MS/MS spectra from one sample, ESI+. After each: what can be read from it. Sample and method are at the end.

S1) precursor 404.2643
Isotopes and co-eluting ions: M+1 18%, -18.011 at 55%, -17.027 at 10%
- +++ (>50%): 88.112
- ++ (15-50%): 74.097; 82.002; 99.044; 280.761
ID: Tentative composition C20H38NO7+. Another ion of the same compound would help confirm this. Retention 430 s. Collision energy 30.
Peak assignments: m/z 74.097 C4H12N+; m/z 88.112 C5H14N+; m/z 99.044 C5H7O2+

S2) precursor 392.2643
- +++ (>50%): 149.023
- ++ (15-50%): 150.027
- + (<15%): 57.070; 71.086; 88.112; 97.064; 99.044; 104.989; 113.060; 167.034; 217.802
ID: Tentative composition C19H38NO7+. Another ion of the same compound would help confirm this. The spectrum may be mixed. Retention 432 s. Collision energy 30.
Peak assignments: m/z 57.070 C4H9+; m/z 71.086 C5H11+; m/z 88.112 C5H14N+; m/z 97.064 C6H9O+; m/z 99.044 C5H7O2+; m/z 113.060 C6H9O2+; m/z 149.023 C8H5O3+; m/z 167.034 C8H7O4+

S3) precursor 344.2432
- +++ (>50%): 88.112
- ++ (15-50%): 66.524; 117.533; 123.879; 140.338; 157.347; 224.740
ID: Tentative composition C18H34NO5+. Much of the strong signal is not assigned to this ion. The spectrum may be mixed. Retention 430 s. Collision energy 30.

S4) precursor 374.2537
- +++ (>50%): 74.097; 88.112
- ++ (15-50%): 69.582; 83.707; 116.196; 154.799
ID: Tentative composition C19H36NO6+. The spectrum may be mixed. Retention 432 s. Collision energy 30.
Peak assignments: m/z 74.097 C4H12N+; m/z 88.112 C5H14N+

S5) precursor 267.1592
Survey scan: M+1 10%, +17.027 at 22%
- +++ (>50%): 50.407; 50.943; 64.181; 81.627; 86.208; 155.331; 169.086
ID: The ion is C15H23O4+. A better scan would help confirm this. Much of the strong signal is not assigned to this ion. Retention 432 s. Collision energy 30.

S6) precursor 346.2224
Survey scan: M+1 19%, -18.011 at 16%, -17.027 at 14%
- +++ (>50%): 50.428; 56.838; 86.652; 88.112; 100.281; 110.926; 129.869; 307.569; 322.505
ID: Tentative composition C17H32NO6+. A better scan would help confirm this. Much of the strong signal is not assigned to this ion. Retention 430 s. Collision energy 30.

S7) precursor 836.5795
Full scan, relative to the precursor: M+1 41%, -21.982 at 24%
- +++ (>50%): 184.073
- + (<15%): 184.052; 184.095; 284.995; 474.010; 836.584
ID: Tentative composition C47H83NO9P+. Retention 433 s. Collision energy 30.
Peak assignments: m/z 184.073 C5H15NO4P+; m/z 836.584 C47H83NO9P+ precursor

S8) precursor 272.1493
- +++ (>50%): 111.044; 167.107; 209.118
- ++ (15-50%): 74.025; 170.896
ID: Tentative composition C13H22NO5+. The spectrum may be mixed. Retention 433 s. Collision energy 30.
Peak assignments: m/z 111.044 C6H7O2+; m/z 167.107 C10H15O2+

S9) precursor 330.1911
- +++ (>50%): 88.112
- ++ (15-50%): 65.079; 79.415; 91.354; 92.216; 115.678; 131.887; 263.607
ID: Tentative composition C16H28NO6+. Much of the strong signal is not assigned to this ion. The spectrum may be mixed. Retention 431 s. Collision energy 30.

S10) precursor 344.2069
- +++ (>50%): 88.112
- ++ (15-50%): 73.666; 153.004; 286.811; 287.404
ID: Tentative composition C17H30NO6+. Another ion of the same compound would help confirm this. Much of the strong signal is not assigned to this ion. The spectrum may be mixed. Retention 431 s. Collision energy 30.

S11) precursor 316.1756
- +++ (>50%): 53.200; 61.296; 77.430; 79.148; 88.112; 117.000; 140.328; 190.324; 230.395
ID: Tentative composition C15H26NO6+. A better scan would help confirm this. Much of the strong signal is not assigned to this ion. The spectrum may be mixed. Retention 431 s. Collision energy 30.

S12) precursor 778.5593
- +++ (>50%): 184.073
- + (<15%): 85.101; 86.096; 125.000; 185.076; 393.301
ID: Tentatively the lipid PC 33:1;O2 (C41H80NO10P, [M+H]+). The spectrum may be mixed. Retention 431 s. Collision energy 30.
Peak assignments: m/z 184.073 C5H15NO4P+

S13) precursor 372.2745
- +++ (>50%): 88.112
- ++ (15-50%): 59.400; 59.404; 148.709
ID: The ion is C20H38NO5+. A better scan would help confirm this. The spectrum may be mixed. Retention 431 s. Collision energy 30.
Peak assignments: m/z 88.112 C5H14N+

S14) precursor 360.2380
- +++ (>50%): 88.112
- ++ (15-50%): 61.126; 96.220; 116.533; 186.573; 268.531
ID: Tentative composition C18H34NO6+. A better scan would help confirm this. Much of the strong signal is not assigned to this ion. The spectrum may be mixed. Retention 432 s. Collision energy 30.

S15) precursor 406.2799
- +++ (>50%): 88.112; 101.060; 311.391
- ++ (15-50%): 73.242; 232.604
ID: Tentative composition C20H40NO7+. Another ion of the same compound would help confirm this. The spectrum may be mixed. Retention 431 s. Collision energy 30.
Peak assignments: m/z 88.112 C5H14N+; m/z 101.060 C5H9O2+

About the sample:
Sample origin: Caenorhabditis elegans
MS platform: Thermo Orbitrap ID-X Tribrid
Study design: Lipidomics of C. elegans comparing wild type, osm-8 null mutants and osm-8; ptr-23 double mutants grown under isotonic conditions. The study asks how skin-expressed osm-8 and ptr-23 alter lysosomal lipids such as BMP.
Genotype: osm-8(dr170) mutant
Medium: NGM plates with OP50, 51 mM NaCl
Time: day 1 adult
Method: positive mode lipidomics, C18
Material: whole worms (day 1 adults)
Project: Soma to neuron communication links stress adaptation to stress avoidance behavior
